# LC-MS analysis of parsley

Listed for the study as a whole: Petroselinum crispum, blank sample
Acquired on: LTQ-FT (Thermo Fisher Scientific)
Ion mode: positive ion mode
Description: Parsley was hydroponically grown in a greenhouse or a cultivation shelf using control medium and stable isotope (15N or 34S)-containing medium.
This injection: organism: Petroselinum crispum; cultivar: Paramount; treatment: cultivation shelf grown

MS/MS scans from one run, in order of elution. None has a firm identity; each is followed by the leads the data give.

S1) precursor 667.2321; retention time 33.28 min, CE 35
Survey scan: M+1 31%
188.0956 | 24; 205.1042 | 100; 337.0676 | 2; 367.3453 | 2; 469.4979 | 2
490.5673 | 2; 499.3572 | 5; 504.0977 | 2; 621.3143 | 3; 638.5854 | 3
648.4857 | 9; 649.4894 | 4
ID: Tentative formulas, best first: C26H45N4O10P2S+ (60% of fragment height). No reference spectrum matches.

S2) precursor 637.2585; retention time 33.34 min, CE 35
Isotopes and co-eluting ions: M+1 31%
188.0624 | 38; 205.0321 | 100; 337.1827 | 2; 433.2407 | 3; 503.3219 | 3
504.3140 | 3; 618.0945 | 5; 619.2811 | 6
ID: Tentative formulas, best first: C26H45N4O10S2+ (72% of fragment height). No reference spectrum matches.

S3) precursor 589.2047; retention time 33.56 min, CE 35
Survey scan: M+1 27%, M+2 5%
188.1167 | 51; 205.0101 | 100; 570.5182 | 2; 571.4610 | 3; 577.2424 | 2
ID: Tentative formulas, best first: C31H34NaO10+ (78% of fragment height). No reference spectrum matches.
